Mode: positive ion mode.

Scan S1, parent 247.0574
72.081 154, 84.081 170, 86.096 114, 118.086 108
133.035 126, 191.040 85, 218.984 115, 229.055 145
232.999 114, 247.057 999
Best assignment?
Small ions: 118.086 C5H12NO2+, 86.096 C5H12N+, 84.081 C5H10N+, 72.081 C4H10N+. Commonly read as 86.096 (leucine or isoleucine immonium), 84.081 (lysine or pipecolate immonium), though other structures fit. No formula scored well. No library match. Observed at 17 s.

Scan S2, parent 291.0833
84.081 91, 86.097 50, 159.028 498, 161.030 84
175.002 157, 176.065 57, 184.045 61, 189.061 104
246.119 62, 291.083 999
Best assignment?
Small ions: 86.097 C5H12N+, 84.081 C5H10N+. Commonly read as 84.081 (lysine or pipecolate immonium), though other structures fit. No formula scored well. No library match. Observed at 18 s.

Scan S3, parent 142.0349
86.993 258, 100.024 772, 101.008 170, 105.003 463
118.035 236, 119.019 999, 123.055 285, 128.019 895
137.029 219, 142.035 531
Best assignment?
Neutral losses: C2H2O to 100.024. No formula scored well. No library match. Observed at 18 s.

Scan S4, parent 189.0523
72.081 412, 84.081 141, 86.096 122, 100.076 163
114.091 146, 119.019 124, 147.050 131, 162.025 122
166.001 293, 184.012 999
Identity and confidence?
Small ions: 100.076 C5H10NO+, 84.081 C5H10N+, 72.081 C4H10N+. No formula scored well. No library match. Observed at 18 s.

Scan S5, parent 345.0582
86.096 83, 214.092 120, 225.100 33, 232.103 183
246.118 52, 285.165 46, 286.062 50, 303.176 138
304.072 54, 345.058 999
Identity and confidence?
Small ions: 86.096 C5H12N+. Commonly read as 86.096 (leucine or isoleucine immonium), though other structures fit. No formula scored well. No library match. Observed at 18 s.

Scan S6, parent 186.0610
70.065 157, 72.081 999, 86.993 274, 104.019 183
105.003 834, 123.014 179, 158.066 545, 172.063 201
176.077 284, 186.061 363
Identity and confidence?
Neutral losses: CO to 158.066. No formula scored well. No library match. Observed at 18 s.

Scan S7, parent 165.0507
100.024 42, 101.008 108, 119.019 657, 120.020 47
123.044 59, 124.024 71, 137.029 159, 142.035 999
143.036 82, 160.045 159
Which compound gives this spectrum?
Reads as magnesium adduct ion (MgC6H9N2O2+). Observed at 18 s.

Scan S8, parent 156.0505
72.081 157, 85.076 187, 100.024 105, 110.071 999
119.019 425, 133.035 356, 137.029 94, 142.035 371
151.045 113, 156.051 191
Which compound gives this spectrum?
Reads as magnesium adduct ion (MgC5H10NO3+). Observed at 19 s.

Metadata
Source: Homo sapiens
Acquired on: Q Exactive
Study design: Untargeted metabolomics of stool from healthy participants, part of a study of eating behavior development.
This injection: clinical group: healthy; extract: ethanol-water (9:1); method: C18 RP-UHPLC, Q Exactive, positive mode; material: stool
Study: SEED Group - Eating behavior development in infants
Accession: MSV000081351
